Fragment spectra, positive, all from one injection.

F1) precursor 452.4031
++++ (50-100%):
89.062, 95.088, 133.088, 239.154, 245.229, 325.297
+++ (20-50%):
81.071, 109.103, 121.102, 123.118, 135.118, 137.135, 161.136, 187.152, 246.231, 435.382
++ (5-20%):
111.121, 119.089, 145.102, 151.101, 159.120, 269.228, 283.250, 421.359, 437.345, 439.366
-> Losses from the precursor: CH5N to 421.359. Low-mass fragments fit 135.118 C10H15+, 123.118 C9H15+, 121.102 C9H13+, 109.103 C8H13+. No formula scored well. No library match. Retention time: 7.9 min.

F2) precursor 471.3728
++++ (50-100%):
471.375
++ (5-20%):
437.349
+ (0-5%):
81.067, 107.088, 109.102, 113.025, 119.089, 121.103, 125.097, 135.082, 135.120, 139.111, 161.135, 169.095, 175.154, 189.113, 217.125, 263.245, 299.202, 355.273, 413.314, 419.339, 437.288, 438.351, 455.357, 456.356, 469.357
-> Low-mass fragments fit 121.103 C9H13+, 113.025 C5H5O3+, 109.102 C8H13+. No formula scored well. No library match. Retention time: 8.0 min.

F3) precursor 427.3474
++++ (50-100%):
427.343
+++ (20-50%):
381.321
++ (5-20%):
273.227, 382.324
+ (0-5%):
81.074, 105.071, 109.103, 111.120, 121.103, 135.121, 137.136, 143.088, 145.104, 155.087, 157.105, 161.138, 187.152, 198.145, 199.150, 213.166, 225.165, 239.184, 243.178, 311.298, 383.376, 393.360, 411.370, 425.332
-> Losses from the precursor: H2S to 393.360. Low-mass fragments fit 121.103 C9H13+, 109.103 C8H13+. No formula scored well. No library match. Retention time: 8.0 min.

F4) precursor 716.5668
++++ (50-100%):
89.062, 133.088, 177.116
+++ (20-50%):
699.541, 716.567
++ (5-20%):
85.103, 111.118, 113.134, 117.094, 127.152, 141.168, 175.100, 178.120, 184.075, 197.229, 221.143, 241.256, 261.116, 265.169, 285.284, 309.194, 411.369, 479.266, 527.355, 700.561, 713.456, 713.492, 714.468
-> Best ion formula, uncertain: C40H78NO9+. This scan alone may not settle the call. Retention time: 8.0 min.
Fragment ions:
- 85.103 C6H13+
- 111.118 C8H15+
- 113.134 C8H17+
- 184.075 C12H10NO+
- 197.229 C14H29+
- 241.256 C16H33O+
- 309.194 C14H29O7+
- 699.541 C40H75O9+ (NH3 lost)
- 716.567 C40H78NO9+ (precursor)

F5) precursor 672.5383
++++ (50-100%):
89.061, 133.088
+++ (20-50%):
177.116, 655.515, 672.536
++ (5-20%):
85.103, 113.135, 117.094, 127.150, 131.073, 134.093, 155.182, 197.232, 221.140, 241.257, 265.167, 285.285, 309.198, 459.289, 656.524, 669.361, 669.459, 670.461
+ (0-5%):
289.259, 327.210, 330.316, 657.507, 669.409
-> Best ion formula, uncertain: C38H74NO8+. This scan alone may not settle the call. Retention time: 8.0 min.
Fragment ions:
- 85.103 C6H13+
- 113.135 C8H17+
- 127.150 C9H19+
- 265.167 C12H25O6+
- 327.210 C25H27+
- 330.316 C23H40N+
- 655.515 C38H71O8+ (NH3 lost)
- 672.536 C38H74NO8+ (precursor)

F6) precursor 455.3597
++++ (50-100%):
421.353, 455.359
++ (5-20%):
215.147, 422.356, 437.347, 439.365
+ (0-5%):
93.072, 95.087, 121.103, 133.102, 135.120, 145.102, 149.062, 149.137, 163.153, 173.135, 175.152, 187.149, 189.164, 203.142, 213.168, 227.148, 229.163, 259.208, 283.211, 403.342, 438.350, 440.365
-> Losses from the precursor: H2O to 437.347. Low-mass fragments fit 121.103 C9H13+, 95.087 C7H11+. No formula scored well. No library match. Retention time: 8.1 min.

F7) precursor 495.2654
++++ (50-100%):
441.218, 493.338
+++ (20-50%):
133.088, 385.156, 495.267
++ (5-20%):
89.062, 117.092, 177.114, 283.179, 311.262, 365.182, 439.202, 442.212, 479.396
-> Best ion formula, uncertain: C30H40O4P+. This scan alone may not settle the call. Retention time: 8.1 min.

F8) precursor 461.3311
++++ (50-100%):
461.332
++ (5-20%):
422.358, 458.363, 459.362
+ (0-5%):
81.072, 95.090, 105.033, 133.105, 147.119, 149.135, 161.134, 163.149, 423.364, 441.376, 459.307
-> Low-mass fragments fit 163.149 C12H19+, 149.135 C11H17+, 81.072 C6H9+. No formula scored well. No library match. Retention time: 8.1 min.

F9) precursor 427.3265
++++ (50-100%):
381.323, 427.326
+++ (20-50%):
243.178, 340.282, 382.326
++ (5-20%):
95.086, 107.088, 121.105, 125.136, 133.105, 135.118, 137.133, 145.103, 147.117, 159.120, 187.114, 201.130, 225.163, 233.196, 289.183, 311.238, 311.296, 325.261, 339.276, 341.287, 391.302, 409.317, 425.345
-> C28H43O3+; most likely C28H42O3 as [M+H]+. No structure assigned. Retention time: 8.1 min.

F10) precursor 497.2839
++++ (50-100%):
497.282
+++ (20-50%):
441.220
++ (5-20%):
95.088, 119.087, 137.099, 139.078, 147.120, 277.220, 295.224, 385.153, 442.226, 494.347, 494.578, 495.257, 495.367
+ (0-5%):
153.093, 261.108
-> Best ion formula, uncertain: C24H41N4O5S+. This scan alone may not settle the call. Retention time: 8.2 min.
Fragment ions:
- 119.087 C9H11+
- 147.120 C8H19S+
- 153.093 C9H13O2+
- 261.108 C14H17N2OS+
- 385.153 C16H25N4O5S+
- 441.220 C20H33N4O5S+ (C4H8 lost)
- 497.282 C24H41N4O5S+ (precursor)
Candidates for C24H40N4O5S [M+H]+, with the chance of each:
- Cc1c(C)c(S(=O)(=O)NC(N)=NCCCC(N)C(=O)OC(C)(C)C)c(C)c2c1OC(C)(C)CC2 (0.30)
- Cc1c(C)c(S(=O)(=O)NC(N)=NCCCCNC(=O)OC(C)(C)C)c(C)c2c1OC(C)(C)CC2 (0.04)
- something else (0.66)

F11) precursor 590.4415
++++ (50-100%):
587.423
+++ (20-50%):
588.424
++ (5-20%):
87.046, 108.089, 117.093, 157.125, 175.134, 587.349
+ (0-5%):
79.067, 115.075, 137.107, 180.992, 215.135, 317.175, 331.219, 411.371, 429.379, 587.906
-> Low-mass fragments fit 157.125 C9H17O2+, 87.046 C4H7O2+. No formula scored well. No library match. Retention time: 8.4 min.

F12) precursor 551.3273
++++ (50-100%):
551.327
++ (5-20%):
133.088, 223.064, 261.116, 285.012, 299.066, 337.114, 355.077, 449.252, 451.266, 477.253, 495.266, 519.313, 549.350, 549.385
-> Best ion formula, uncertain: C33H44FN2O4+. This scan alone may not settle the call. Retention time: 8.5 min.
Fragment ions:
- 449.252 C29H34FO3+
- 477.253 C29H34FN2O3+ (C4H10O lost)
- 495.266 C29H36FN2O4+ (C4H8 lost)
- 551.327 C33H44FN2O4+ (precursor)
Candidates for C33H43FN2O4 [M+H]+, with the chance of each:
- Cc1nc2c(cc(C3CCC(C)(C)CC3)n2C)c(-c2cc(F)c3c(c2C)CCCO3)c1C(OC(C)(C)C)C(=O)O (0.27)
- something else (0.73)

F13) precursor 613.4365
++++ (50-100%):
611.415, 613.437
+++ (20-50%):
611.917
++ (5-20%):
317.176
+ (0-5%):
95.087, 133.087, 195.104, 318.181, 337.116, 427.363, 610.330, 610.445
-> Best ion formula, uncertain: C32H62NaO9+. Another ion of the same compound would help confirm this. Retention time: 8.6 min.

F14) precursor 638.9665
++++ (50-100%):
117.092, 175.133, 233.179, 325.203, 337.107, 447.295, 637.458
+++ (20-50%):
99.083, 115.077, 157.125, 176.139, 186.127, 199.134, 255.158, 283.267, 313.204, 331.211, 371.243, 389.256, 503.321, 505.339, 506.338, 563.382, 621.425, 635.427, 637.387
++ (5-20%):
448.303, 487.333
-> Low-mass fragments fit 157.125 C9H17O2+. No formula scored well. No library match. Retention time: 8.6 min.

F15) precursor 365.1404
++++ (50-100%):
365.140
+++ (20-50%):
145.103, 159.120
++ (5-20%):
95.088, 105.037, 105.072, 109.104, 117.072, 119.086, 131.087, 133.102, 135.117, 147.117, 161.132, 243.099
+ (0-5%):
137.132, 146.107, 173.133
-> Best ion formula, uncertain: C22H21O5+. Retention time: 8.8 min.
Fragment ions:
- 95.088 C7H11+
- 105.072 C8H9+
- 117.072 C9H9+
- 119.086 C9H11+
- 131.087 C10H11+
- 133.102 C10H13+
- 135.117 C10H15+
- 145.103 C11H13+
- 147.117 C11H15+
- 365.140 C22H21O5+ (precursor)

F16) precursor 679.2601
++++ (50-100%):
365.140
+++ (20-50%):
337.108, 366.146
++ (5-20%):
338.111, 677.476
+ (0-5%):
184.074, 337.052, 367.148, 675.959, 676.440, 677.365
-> Formula candidates: C33H43O15+ 0.32. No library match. Retention time: 8.8 min.

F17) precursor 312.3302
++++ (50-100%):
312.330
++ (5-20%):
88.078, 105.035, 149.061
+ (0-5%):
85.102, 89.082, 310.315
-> Ion formula C20H42NO+; adduct and structure open. This scan alone may not settle the call. Retention time: 8.9 min.

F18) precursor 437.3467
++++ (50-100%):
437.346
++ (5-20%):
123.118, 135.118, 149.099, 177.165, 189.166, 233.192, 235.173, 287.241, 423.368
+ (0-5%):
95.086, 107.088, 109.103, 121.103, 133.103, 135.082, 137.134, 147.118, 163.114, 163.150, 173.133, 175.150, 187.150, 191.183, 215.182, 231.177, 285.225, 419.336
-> Ion formula C30H45O2+; adduct and structure open. Class: Prenol lipids. This scan alone may not settle the call. Retention time: 8.9 min.
Fragment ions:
- 95.086 C7H11+
- 107.088 C8H11+
- 109.103 C8H13+
- 121.103 C9H13+
- 123.118 C9H15+
- 133.103 C10H13+
- 135.082 C9H11O+
- 135.118 C10H15+
- 137.134 C10H17+
- 147.118 C11H15+
- 163.150 C12H19+
- 173.133 C13H17+
- 175.150 C13H19+
- 177.165 C13H21+
- 187.150 C14H19+
- 189.166 C14H21+
- 215.182 C16H23+
- 231.177 C16H23O+
- 233.192 C16H25O+
- 235.173 C15H23O2+
- 285.225 C20H29O+
- 287.241 C20H31O+
- 419.336 C30H43O+ (H2O lost)
- 437.346 C30H45O2+ (precursor)

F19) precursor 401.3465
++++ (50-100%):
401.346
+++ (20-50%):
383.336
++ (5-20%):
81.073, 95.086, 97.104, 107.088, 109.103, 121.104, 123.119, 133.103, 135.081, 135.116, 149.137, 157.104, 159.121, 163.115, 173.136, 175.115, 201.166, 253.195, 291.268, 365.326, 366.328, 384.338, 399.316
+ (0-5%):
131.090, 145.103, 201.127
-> C27H45O2+; most likely C27H44O2 as [M+H]+. No structure assigned. Class: Steroids and steroid derivatives. This scan alone may not settle the call. Retention time: 8.9 min.
Fragment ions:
- 95.086 C7H11+
- 109.103 C8H13+
- 121.104 C9H13+
- 123.119 C9H15+
- 133.103 C10H13+
- 135.081 C9H11O+
- 135.116 C10H15+
- 145.103 C11H13+
- 201.127 C14H17O+
- 201.166 C15H21+
- 291.268 C20H35O+
- 365.326 C27H41+ (2 H2O lost)
- 383.336 C27H43O+ (H2O lost)
- 401.346 C27H45O2+ (precursor)
Candidates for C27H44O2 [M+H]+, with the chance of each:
- 7-Oxocholesterol, CC(C)CCCC(C)C1CCC2C3C(=O)C=C4CC(O)CCC4(C)C3CCC12C (0.46)
- CC(C)CCCC(C)C1CC(O)C2C3CC=C4CC(=O)CCC4(C)C3CCC12C (0.09)
- CC(C)CCCC(C)C1CCC2C3=C(C(=O)CC21C)C1(C)CCC(O)CC1CC3 (0.05)
- CC(C)CCCC(C)C1CCC2C3C(=O)C=C4CCCC(O)C4(C)C3CCC12C (0.03)
- something else (0.37)

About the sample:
Organism or sample type: Homo sapiens
Acquired on: maXis
Preparation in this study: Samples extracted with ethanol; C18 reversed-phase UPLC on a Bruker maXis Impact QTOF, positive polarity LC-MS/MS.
Sample metadata: method: C18 RP-UPLC maXis Impact positive mode; clinical group: healthy late preterm infant; material: oral cavity swab
